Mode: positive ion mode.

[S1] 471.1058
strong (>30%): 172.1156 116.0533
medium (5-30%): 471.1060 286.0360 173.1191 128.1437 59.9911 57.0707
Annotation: Probably not a sample metabolite as such: aluminium adduct ion, AlC17H25O12Na+. (p = 0.61). tR 0.3 min.

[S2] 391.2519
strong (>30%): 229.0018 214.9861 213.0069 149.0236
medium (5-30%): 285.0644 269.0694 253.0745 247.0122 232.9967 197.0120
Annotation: Small ions: 149.0236 C8H5O3+. tR 0.7 min.

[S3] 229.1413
strong (>30%): 108.0449 95.0862 [C7H11+] 89.0605 [C4H9O2+] 83.0860 [C6H11+] 81.0705 [C6H9+] 71.0864 [C5H11+] 69.0704 [C5H9+] 67.0548 [C5H7+] 57.0707 [C4H9+] 55.0550 [C4H7+]
Annotation: Ion C10H22NaO4+, likely [M+Na]+ of C10H22O4; structure open. (p = 0.74). tR 0.7 min.

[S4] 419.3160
strong (>30%): 149.0235 [C8H5O3+] 85.1019 [C6H13+] 71.0863 [C5H11+] 57.0707 [C4H9+]
medium (5-30%): 182.0840
weak (<5%): 150.0263
Annotation: Ion C26H43O4+, likely [M+H]+ of C26H42O4; structure open. Likely class: Benzene and substituted derivatives. (p = 0.98). tR 0.8 min.
Possible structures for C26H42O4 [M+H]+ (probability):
- 0.30 Diisononyl phthalate, CC(C)CCCCCCOC(=O)c1ccccc1C(=O)OCCCCCCC(C)C
- 0.05 Bis(3,5,5-trimethylhexyl) phthalate, CC(CCOC(=O)c1ccccc1C(=O)OCCC(C)CC(C)(C)C)CC(C)(C)C
- 0.03 bis(2,4-dimethylheptyl) benzene-1,2-dicarboxylate, CCCC(C)CC(C)COC(=O)c1ccccc1C(=O)OCC(C)CC(C)CCC
- 0.62 not listed

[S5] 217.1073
strong (>30%): 217.1071 [C10H17O5+ (precursor)] 173.0811 [C8H13O4+ (C2H4O lost)] 155.0704 [C8H11O3+ (C2H6O2 lost)] 128.9511 111.1173 [C8H15+] 111.0445 [C6H7O2+] 69.0707 [C5H9+]
medium (5-30%): 176.9847 157.9661 90.9483
Annotation: Tentative composition C10H17O5+. (p = 0.85). tR 0.8 min.

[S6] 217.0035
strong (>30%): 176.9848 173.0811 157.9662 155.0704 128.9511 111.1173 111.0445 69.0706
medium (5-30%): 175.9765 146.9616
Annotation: Reads as inorganic or metal-containing ion. (p = 0.80). tR 0.9 min.

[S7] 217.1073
strong (>30%): 217.1073 [C10H17O5+ (precursor)] 173.0811 [C8H13O4+ (C2H4O lost)] 155.0705 [C8H11O3+ (C2H6O2 lost)] 111.0445 [C6H7O2+]
medium (5-30%): 129.0551 [C6H9O3+ (C4H8O2 lost)] 128.9511 111.1172 [C8H15+] 101.0603 [C5H9O2+] 89.0603 [C4H9O2+] 69.0707 [C5H9+]
Annotation: [M+H]+ of C10H16O5; best candidate, uncertain: Lactone G (AA-DEG), O=C1CCCCC(=O)OCCOCCO1. (p = 0.60). tR 2.0 min.
Possible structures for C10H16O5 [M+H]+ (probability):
- 0.60 Lactone G (AA-DEG), O=C1CCCCC(=O)OCCOCCO1
- 0.40 not listed

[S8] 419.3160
strong (>30%): 149.0236 [C8H5O3+] 85.1018 [C6H13+] 71.0863 [C5H11+] 57.0707 [C4H9+]
weak (<5%): 228.9463 150.0265 148.9899
Annotation: Ion C26H43O4+, likely [M+H]+ of C26H42O4; structure open. Likely class: Benzene and substituted derivatives. (p = 0.99). tR 3.0 min.
Possible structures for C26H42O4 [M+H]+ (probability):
- 0.30 Diisononyl phthalate, CC(C)CCCCCCOC(=O)c1ccccc1C(=O)OCCCCCCC(C)C
- 0.05 Bis(3,5,5-trimethylhexyl) phthalate, CC(CCOC(=O)c1ccccc1C(=O)OCCC(C)CC(C)(C)C)CC(C)(C)C
- 0.03 bis(2,4-dimethylheptyl) benzene-1,2-dicarboxylate, CCCC(C)CC(C)COC(=O)c1ccccc1C(=O)OCC(C)CC(C)CCC
- 0.62 not listed

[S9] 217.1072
strong (>30%): 217.1073 [C10H17O5+ (precursor)] 173.0810 [C8H13O4+ (C2H4O lost)] 155.0704 [C8H11O3+ (C2H6O2 lost)] 111.1172 [C8H15+] 111.0444 [C6H7O2+] 69.0706 [C5H9+]
medium (5-30%): 176.9847 129.0550 [C6H9O3+ (C4H8O2 lost)] 128.9510 89.0603 [C4H9O2+]
Annotation: Ion C10H17O5+, likely [M+H]+ of C10H16O5; structure open. (p = 0.78). tR 4.5 min.
Possible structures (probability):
- 0.39 Lactone G (AA-DEG), O=C1CCCCC(=O)OCCOCCO1 as [M+H]+
- 0.08 bis(2-hydroxyethyl) hexanedioate, O=C(CCCCC(=O)OCCO)OCCO as [M+H-H2O]+
- 0.53 not listed

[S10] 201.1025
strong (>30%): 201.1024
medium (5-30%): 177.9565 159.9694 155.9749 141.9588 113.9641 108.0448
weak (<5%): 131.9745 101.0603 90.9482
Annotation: [M+H]+ of C12H12N2O, probably 4,4`-Oxydianiline, Nc1ccc(Oc2ccc(N)cc2)cc1. tR 4.6 min.

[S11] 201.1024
strong (>30%): 201.1026 [C12H13N2O+ (precursor)]
medium (5-30%): 177.9566 155.9749 108.0449 [C6H6NO+ (*Oc1ccc(N)cc1)]
weak (<5%): 159.9694 141.9588 131.9746 113.9642 90.9483 69.0707 [C5H9+]
Annotation: [M+H]+ of C12H12N2O, probably 4,4`-Oxydianiline, Nc1ccc(Oc2ccc(N)cc2)cc1. (p = 0.70). tR 5.1 min.
Possible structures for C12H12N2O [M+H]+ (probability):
- 0.70 4,4`-Oxydianiline, Nc1ccc(Oc2ccc(N)cc2)cc1
- 0.30 not listed

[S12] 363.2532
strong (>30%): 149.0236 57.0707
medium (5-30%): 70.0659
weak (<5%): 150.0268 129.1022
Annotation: Small ions: 149.0236 C8H5O3+, 70.0659 C4H8N+. tR 5.3 min.

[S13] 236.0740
strong (>30%): 236.0743 [C12H14NO2S+ (precursor)] 221.0508 [C11H11NO2S+•] 171.1045
medium (5-30%): 217.1951 203.0943 [C12H13NO2+•] 174.0917 [C11H12NO+ (CH2OS lost)]
weak (<5%): 222.0539 172.0759 [C11H10NO+ (CH4OS lost)] 157.0888 [C11H11N+•] 95.0862 [C7H11+]
Annotation: [M+H]+ of C12H13NO2S; best candidate, uncertain: 5-(dimethylamino)naphthalene-1-sulfinic acid, CN(C)c1cccc2c(S(=O)O)cccc12. Likely class: Naphthalenes. (p = 0.53). tR 5.6 min.
Possible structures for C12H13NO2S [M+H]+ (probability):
- 0.53 5-(dimethylamino)naphthalene-1-sulfinic acid, CN(C)c1cccc2c(S(=O)O)cccc12
- 0.47 not listed

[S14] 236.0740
strong (>30%): 236.0742 [C12H14NO2S+ (precursor)] 221.0508 [C11H11NO2S+•]
medium (5-30%): 217.1953 203.0943 [C12H13NO2+•] 174.0918 [C11H12NO+ (CH2OS lost)] 172.0759 [C11H10NO+ (CH4OS lost)] 171.1044
weak (<5%): 175.1482 161.0123 95.0860 [C7H11+]
Annotation: [M+H]+ of C12H13NO2S; best candidate, uncertain: 5-(dimethylamino)naphthalene-1-sulfinic acid, CN(C)c1cccc2c(S(=O)O)cccc12. (p = 0.65). tR 6.1 min.
Possible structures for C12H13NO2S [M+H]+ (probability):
- 0.65 5-(dimethylamino)naphthalene-1-sulfinic acid, CN(C)c1cccc2c(S(=O)O)cccc12
- 0.04 N,N-dimethyl-6-sulfonyl-5H-naphthalen-2-amine, CN(C)c1ccc2c(c1)C=CC(=S(=O)=O)C2
- 0.31 not listed

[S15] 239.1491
strong (>30%): 89.0603 [C4H9O2+]
medium (5-30%): 163.0757 133.0862 [C6H13O3+] 105.0340 [C7H5O+] 59.0500 [C3H7O+]
Annotation: [M+H]+ of C10H22O6; best candidate, uncertain: pentaethylene glycol, OCCOCCOCCOCCOCCO. Likely class: Organooxygen compounds. (p = 0.65). tR 6.3 min.
Possible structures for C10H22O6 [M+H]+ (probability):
- 0.65 pentaethylene glycol, OCCOCCOCCOCCOCCO
- 0.35 not listed

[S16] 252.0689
strong (>30%): 252.0689 [C12H14NO3S+ (precursor)] 237.0455 [C11H11NO3S+•]
medium (5-30%): 238.0482 236.0615 163.9768 161.9976 103.0395 [C4H7O3+] 98.9847 89.0603 59.0499 [C3H7O+]
Annotation: [M+H]+ of C12H13NO3S; a weak lead is Dansyl acid, CN(C)c1cccc2c(S(=O)(=O)O)cccc12 or something close to it. Likely class: Naphthalenes. (p = 0.50). tR 6.4 min.
Possible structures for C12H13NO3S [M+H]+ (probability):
- 0.20 Dansyl acid, CN(C)c1cccc2c(S(=O)(=O)O)cccc12
- 0.80 not listed

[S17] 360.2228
strong (>30%): 87.0447 [C4H7O2+]
medium (5-30%): 131.0705 [C6H11O3+] 89.0603 [C4H9O2+]
weak (<5%): 133.0860 113.0601 [C6H9O2+] 73.0291
Annotation: Tentative composition C14H34NO9+. (p = 0.58). tR 6.4 min.

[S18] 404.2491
strong (>30%): 87.0447 [C4H7O2+]
medium (5-30%): 133.0862 [C6H13O3+] 131.0705 [C6H11O3+] 113.0600 [C6H9O2+] 89.0603 [C4H9O2+]
weak (<5%): 175.0966 88.0480 73.0291
Annotation: Tentative composition C16H38NO10+. This ion alone may not settle the call. (p = 0.82). tR 6.6 min.

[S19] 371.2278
strong (>30%): 133.0862 [C6H13O3+ (*CCOCCOCCO)] 89.0603 [C4H9O2+ (*CCOCCO)]
medium (5-30%): 285.0099 129.0548 [C6H9O3+] 111.0444 [C6H7O2+] 103.0395 [C4H7O3+] 91.0579 87.0445 [C4H7O2+] 73.0475
weak (<5%): 101.0602 [C5H9O2+]
Annotation: [M+H]+ of C16H34O9, probably Octaethylene glycol, OCCOCCOCCOCCOCCOCCOCCOCCO. (p = 0.87). tR 7.0 min.
Possible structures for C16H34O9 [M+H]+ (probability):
- 0.87 Octaethylene glycol, OCCOCCOCCOCCOCCOCCOCCOCCO
- 0.13 not listed

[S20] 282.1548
strong (>30%): 131.0342 [C5H7O4+] 59.0500 [C3H7O+]
medium (5-30%): 117.0914 [C6H13O2+] 115.0759 [C6H11O2+] 89.0603 [C4H9O2+] 57.0343 [C3H5O+]
weak (<5%): 155.1067 [C9H15O2+] 132.0377 97.0654
Annotation: Ion C11H24NO7+, likely [M+NH4]+ of C11H20O7; structure open. (p = 0.86). tR 7.0 min.

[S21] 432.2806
strong (>30%): 133.0861 [C6H13O3+ (*CCOCCOCCO)] 89.0603 [C4H9O2+ (*CCOCCO)]
medium (5-30%): 177.1124 [C8H17O4+ (*CCOCCOCCOCCO)] 98.9847 87.0447 [C4H7O2+]
weak (<5%): 90.0637
Annotation: [M+NH4]+ of C18H38O10, probably Nonaethylene glycol, OCCOCCOCCOCCOCCOCCOCCOCCOCCO. Likely class: Organooxygen compounds. (p = 0.86). tR 7.0 min.
Possible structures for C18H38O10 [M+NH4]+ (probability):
- 0.86 Nonaethylene glycol, OCCOCCOCCOCCOCCOCCOCCOCCOCCO
- 0.14 not listed

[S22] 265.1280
strong (>30%): 131.0342 [C5H7O4+] 115.0758 [C6H11O2+] 59.0500 [C3H7O+]
medium (5-30%): 169.0862 [C9H13O3+ (C2H8O4 lost)] 123.1171 [C9H15+] 117.0552 [C5H9O3+] 97.0654 [C6H9O+] 95.0862 [C7H11+] 57.0343 [C3H5O+]
weak (<5%): 183.1019 [C10H15O3+ (CH6O4 lost)]
Annotation: Ion C11H21O7+, likely [M+H]+ of C11H20O7; structure open. (p = 0.80). tR 7.0 min.

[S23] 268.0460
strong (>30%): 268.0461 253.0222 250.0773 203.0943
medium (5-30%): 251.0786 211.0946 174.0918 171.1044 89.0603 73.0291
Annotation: Small ions: 73.0291 C3H5O2+. tR 7.1 min.

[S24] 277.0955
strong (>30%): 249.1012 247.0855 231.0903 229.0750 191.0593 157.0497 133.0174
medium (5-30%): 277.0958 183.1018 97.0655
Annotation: Losses from the precursor: CO to 249.1012, CH2O to 247.0855, CH2O2 to 231.0903. Small ions: 97.0655 C6H9O+. tR 7.4 min.

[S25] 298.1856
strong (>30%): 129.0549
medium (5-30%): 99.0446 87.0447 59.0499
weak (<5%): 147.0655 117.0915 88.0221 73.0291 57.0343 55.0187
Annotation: Small ions: 99.0446 C5H7O2+, 87.0447 C4H7O2+. Tentative formulas, best first: C12H28NO7+, score 0.29. tR 7.4 min.

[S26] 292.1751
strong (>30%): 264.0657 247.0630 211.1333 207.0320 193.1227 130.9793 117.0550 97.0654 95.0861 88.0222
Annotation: Small ions: 117.0550 C5H9O3+, 97.0654 C6H9O+, 95.0861 C7H11+. tR 7.4 min.

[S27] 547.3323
strong (>30%): 133.0863 [C6H13O3+ (*CCOCCOCCO)] 89.0603 [C4H9O2+ (*CCOCCO)]
medium (5-30%): 87.0448 [C4H7O2+]
weak (<5%): 177.1120
Annotation: [M+H]+ of C24H50O13, probably dodecaethylene glycol, OCCOCCOCCOCCOCCOCCOCCOCCOCCOCCOCCOCCO. Likely class: Organooxygen compounds. (p = 0.84). tR 7.5 min.
Possible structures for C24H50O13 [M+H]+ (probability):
- 0.84 dodecaethylene glycol, OCCOCCOCCOCCOCCOCCOCCOCCOCCOCCOCCOCCO
- 0.16 not listed

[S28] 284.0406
strong (>30%): 204.0843 [C12H14NS+ (SO3 lost)]
medium (5-30%): 205.0876 203.0765 [C12H13NS+•] 189.0609 [C11H11NS+•] 171.1041
weak (<5%): 284.0411 [C12H14NO3S2+ (precursor)]
Annotation: Tentative composition C12H14NO3S2+. (p = 0.64). tR 7.7 min.
Possible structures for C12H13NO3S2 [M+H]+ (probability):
- 0.17 CN(C)c1cccc2c(SS(=O)(=O)O)cccc12 (in silico)
- 0.83 not listed

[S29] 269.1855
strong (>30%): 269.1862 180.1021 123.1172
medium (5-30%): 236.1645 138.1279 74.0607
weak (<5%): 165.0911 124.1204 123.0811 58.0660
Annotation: Small ions: 138.1279 C9H16N+, 123.1172 C9H15+, 123.0811 C8H11O+, 74.0607 C3H8NO+. Tentative formulas, best first: C14H25N2O3+, score 0.14. tR 7.7 min.

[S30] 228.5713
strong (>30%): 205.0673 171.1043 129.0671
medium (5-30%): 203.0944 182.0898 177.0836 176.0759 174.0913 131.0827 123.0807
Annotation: Not annotated. tR 7.8 min.

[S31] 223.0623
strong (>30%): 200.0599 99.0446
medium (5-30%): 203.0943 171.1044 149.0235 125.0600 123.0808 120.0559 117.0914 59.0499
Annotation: Small ions: 125.0600 C7H9O2+, 117.0914 C6H13O2+, 99.0446 C5H7O2+. tR 7.8 min.

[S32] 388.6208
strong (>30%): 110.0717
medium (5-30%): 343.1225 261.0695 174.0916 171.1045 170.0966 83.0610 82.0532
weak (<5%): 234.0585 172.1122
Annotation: Small ions: 174.0916 C11H12NO+, 110.0717 C5H8N3+, 83.0610 C4H7N2+. tR 8.0 min.

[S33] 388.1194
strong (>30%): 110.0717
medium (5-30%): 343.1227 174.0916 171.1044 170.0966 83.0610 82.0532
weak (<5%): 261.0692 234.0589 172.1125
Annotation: Small ions: 110.0717 C5H8N3+, 83.0610 C4H7N2+. Tentative formulas, best first: C17H24Cl2N3O3+, score 0.10. tR 8.0 min.

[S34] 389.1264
strong (>30%): 170.0966 110.0717 [C5H8N3+ histidine immonium]
medium (5-30%): 389.1287 [C18H21N4O4S+ (precursor)] 343.1218 261.0690 174.0915 [C11H12NO+] 171.1043 111.0751 83.0611 [C4H7N2+ (*Cc1cnc[nH]1)] 82.0532
Annotation: [M+H]+ of C18H20N4O4S, probably CN(C)c1cccc2c(S(=O)(=O)NC(Cc3cnc[nH]3)C(=O)O)cccc12. Likely class: Naphthalenes. (p = 0.72). tR 8.0 min.
Possible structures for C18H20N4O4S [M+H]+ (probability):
- 0.72 CN(C)c1cccc2c(S(=O)(=O)NC(Cc3cnc[nH]3)C(=O)O)cccc12
- 0.28 not listed

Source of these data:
Source given for the study: environmental samples
Method: amino acid targeted analysis
Material: fracking fluid
Study: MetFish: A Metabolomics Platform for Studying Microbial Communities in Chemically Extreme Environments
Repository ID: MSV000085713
